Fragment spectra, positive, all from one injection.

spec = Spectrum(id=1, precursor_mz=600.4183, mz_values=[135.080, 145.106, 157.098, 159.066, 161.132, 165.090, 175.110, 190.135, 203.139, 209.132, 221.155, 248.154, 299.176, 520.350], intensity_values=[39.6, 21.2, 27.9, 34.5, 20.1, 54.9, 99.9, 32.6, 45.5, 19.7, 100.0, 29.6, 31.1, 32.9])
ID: Fragments with one fitting formula: 161.132 C12H17+. No formula scored well. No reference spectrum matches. RT 166 s. Energy setting: 20.

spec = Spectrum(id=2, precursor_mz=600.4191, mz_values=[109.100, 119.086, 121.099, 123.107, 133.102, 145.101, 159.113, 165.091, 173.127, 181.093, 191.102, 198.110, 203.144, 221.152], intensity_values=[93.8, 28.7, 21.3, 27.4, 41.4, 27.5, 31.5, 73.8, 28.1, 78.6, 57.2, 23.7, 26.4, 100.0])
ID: Fragments with one fitting formula: 145.101 C11H13+, 133.102 C10H13+, 119.086 C9H11+. No formula scored well. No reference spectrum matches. RT 167 s. Energy setting: 20.

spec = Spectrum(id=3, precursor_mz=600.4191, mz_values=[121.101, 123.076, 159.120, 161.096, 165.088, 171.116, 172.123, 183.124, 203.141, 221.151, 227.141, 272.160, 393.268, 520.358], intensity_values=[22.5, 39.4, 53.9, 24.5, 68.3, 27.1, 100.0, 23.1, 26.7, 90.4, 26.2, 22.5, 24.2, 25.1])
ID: No formula scored well. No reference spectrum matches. RT 167 s. Energy setting: 20.

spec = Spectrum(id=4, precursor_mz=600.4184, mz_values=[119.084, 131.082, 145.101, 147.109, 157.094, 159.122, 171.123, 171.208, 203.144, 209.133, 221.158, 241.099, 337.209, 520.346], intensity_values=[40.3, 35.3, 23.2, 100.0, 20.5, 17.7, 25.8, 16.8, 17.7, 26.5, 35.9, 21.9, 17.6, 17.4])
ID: Fragments with one fitting formula: 145.101 C11H13+. No formula scored well. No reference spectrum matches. RT 168 s. Energy setting: 20.

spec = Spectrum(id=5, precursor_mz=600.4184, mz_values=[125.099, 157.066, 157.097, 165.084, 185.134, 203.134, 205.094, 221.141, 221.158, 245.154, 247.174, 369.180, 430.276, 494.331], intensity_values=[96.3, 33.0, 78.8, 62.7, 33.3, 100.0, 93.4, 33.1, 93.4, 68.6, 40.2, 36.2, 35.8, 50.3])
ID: No formula scored well. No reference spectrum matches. RT 168 s. Energy setting: 20.

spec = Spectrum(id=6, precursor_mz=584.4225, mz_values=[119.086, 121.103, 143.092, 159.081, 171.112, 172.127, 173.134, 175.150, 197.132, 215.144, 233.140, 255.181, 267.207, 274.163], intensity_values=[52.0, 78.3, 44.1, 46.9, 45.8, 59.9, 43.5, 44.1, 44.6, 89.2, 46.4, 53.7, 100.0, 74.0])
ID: Fragments with one fitting formula: 143.092 C5H11N4O+, 119.086 C9H11+. No formula scored well. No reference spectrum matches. RT 170 s. Energy setting: 20.

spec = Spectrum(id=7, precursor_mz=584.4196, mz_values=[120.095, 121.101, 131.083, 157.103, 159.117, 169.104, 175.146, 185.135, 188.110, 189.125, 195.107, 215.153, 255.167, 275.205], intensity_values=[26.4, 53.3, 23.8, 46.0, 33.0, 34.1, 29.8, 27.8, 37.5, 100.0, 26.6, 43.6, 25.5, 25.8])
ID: Fragments with one fitting formula: 159.117 C12H15+. No formula scored well. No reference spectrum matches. RT 170 s. Energy setting: 20.

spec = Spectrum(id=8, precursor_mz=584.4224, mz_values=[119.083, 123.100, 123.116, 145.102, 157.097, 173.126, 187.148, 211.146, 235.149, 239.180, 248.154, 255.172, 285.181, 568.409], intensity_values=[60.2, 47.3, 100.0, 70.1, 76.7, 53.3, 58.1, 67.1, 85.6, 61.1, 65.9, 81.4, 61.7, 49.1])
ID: Fragments with one fitting formula: 145.102 C11H13+. No formula scored well. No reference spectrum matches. RT 171 s. Energy setting: 20.

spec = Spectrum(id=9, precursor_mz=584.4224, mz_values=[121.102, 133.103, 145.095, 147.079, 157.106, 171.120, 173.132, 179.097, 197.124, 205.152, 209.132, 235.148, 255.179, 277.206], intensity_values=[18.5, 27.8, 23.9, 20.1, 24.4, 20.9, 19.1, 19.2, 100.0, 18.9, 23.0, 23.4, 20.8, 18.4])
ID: Fragments with one fitting formula: 173.132 C13H17+. No formula scored well. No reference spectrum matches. RT 171 s. Energy setting: 20.

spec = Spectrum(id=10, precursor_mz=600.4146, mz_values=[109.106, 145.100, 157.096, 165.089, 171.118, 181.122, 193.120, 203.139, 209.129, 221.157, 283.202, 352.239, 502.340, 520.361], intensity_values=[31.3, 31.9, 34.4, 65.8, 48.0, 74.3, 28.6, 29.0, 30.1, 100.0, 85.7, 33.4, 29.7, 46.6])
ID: Fragments with one fitting formula: 171.118 C13H15+. No formula scored well. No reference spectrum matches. RT 171 s. Energy setting: 20.

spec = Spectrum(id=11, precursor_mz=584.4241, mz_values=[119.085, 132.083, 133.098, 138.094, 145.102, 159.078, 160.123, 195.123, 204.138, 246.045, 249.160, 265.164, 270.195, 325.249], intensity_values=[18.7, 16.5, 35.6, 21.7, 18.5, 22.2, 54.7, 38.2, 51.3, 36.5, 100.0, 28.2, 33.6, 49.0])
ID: Fragments with one fitting formula: 145.102 C11H13+. No formula scored well. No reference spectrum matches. RT 171 s. Energy setting: 20.

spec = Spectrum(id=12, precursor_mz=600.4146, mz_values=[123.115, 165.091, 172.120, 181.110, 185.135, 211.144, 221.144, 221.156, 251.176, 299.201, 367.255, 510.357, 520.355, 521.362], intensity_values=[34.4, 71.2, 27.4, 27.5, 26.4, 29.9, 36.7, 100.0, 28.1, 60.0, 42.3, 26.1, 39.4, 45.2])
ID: No formula scored well. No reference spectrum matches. RT 172 s. Energy setting: 20.

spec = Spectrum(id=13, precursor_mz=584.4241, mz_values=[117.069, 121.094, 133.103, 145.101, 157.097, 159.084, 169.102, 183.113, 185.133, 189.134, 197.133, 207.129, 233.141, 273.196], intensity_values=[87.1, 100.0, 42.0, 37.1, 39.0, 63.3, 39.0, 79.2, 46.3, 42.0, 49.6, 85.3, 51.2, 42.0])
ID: Fragments with one fitting formula: 169.102 C13H13+. No formula scored well. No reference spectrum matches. RT 172 s. Energy setting: 20.

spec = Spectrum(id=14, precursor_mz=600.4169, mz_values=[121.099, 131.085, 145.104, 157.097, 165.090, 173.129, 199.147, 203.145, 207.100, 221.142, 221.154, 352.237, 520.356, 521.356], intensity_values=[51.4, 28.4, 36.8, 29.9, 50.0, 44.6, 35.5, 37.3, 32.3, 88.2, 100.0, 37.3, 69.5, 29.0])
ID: Fragments with one fitting formula: 131.085 C10H11+. No formula scored well. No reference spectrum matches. RT 172 s. Energy setting: 20.

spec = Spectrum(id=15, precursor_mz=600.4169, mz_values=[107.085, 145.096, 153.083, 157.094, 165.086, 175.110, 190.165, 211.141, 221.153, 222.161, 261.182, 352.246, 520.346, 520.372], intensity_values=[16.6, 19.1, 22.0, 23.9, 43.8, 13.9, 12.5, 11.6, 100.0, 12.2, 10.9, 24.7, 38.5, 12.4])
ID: Fragments with one fitting formula: 145.096 C6H13N2O2+. No formula scored well. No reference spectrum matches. RT 172 s. Energy setting: 20.

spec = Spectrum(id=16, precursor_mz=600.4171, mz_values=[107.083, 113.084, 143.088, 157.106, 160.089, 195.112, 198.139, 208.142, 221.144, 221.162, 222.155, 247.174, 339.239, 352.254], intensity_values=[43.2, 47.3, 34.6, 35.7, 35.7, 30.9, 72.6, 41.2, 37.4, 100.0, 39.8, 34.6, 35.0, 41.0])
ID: No formula scored well. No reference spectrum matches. RT 173 s. Energy setting: 20.

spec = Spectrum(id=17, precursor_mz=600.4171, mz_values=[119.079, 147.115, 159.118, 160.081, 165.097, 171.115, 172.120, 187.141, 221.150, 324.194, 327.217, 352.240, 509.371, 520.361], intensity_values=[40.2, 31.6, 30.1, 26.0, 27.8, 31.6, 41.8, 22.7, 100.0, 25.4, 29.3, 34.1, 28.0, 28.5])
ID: Fragments with one fitting formula: 159.118 C12H15+. No formula scored well. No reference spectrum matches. RT 174 s. Energy setting: 20.

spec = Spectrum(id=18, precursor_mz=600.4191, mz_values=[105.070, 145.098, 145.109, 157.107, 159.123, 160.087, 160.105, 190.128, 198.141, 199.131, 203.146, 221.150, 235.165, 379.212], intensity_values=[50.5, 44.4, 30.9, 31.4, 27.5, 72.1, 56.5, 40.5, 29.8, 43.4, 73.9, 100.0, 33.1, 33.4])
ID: Fragments with one fitting formula: 159.123 C6H15N4O+, 105.070 C8H9+. No formula scored well. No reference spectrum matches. RT 174 s. Energy setting: 20.

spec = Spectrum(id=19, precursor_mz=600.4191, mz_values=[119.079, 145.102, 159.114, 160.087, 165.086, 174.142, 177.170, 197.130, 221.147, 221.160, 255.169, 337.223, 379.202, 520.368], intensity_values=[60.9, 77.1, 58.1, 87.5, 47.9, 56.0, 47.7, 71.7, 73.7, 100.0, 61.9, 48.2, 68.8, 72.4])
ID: Fragments with one fitting formula: 145.102 C11H13+. No formula scored well. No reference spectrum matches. RT 174 s. Energy setting: 20.

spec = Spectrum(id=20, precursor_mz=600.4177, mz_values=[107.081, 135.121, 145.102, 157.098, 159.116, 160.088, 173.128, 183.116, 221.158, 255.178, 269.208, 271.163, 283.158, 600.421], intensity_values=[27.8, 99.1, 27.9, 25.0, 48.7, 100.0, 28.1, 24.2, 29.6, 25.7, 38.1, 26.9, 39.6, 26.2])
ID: Fragments with one fitting formula: 145.102 C11H13+, 107.081 C3H11N2O2+. No formula scored well. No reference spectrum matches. RT 175 s. Energy setting: 20.

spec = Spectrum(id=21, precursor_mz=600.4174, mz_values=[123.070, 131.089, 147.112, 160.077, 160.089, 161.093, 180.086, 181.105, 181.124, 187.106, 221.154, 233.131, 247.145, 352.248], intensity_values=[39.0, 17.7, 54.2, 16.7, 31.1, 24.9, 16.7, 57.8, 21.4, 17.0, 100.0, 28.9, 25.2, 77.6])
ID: Fragments with one fitting formula: 147.112 C6H15N2O2+. No formula scored well. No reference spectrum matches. RT 175 s. Energy setting: 20.

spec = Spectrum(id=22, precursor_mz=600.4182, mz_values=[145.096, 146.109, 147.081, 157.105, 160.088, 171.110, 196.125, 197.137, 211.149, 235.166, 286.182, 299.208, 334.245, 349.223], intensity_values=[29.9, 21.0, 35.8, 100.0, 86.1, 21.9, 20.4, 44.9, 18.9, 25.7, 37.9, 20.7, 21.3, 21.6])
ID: No formula scored well. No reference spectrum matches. RT 176 s. Energy setting: 20.

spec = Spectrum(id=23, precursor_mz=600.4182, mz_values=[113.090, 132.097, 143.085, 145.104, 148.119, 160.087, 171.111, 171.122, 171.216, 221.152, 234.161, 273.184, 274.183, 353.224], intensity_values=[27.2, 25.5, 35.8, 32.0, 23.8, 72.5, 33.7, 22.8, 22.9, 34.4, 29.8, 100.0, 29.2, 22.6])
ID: No formula scored well. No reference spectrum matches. RT 176 s. Energy setting: 20.

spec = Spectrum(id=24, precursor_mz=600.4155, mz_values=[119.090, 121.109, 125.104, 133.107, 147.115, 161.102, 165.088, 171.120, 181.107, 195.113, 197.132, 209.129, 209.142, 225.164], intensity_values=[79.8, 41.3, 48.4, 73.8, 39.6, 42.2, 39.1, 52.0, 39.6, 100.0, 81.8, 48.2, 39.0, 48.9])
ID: No formula scored well. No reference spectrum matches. RT 180 s. Energy setting: 20.

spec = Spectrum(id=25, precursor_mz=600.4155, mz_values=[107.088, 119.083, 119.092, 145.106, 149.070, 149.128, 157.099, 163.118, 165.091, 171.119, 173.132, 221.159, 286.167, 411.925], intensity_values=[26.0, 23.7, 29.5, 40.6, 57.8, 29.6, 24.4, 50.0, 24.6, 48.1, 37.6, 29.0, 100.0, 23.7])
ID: Fragments with one fitting formula: 149.128 C6H17N2O2+. No formula scored well. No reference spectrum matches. RT 180 s. Energy setting: 20.

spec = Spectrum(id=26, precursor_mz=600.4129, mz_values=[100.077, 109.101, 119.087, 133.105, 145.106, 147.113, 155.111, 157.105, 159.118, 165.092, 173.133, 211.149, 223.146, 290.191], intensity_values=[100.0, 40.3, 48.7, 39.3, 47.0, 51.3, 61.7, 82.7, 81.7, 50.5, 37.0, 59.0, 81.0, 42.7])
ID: Fragments with one fitting formula: 173.133 C13H17+, 159.118 C12H15+, 109.101 C8H13+, 100.077 C5H10NO+. No formula scored well. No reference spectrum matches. RT 180 s. Energy setting: 20.

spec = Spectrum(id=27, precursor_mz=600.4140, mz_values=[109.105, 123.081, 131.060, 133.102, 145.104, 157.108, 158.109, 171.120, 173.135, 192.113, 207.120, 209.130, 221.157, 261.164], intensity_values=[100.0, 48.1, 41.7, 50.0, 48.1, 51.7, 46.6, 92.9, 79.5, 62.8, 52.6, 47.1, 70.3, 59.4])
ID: Fragments with one fitting formula: 133.102 C10H13+, 123.081 C8H11O+. No formula scored well. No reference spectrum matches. RT 181 s. Energy setting: 20.

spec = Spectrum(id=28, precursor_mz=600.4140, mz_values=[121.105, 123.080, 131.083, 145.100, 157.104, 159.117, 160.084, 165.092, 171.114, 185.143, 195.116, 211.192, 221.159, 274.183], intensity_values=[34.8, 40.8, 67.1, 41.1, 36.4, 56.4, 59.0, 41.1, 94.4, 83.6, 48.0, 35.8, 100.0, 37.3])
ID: Fragments with one fitting formula: 159.117 C12H15+. No formula scored well. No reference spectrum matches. RT 181 s. Energy setting: 20.

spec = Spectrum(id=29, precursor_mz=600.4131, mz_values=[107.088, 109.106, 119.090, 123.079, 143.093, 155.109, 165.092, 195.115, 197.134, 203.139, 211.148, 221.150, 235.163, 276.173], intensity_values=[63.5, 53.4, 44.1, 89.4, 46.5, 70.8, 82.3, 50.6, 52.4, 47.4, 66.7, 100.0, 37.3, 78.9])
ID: Fragments with one fitting formula: 165.092 C10H13O2+. No formula scored well. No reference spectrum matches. RT 182 s. Energy setting: 20.

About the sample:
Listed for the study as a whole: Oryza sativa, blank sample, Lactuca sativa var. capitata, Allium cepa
Acquired on: Waters Xevo G2 Q-Tof
Run details: tissue: fruit storage parenchyma(fruit flesh); organism: Cucurbita maxima
Data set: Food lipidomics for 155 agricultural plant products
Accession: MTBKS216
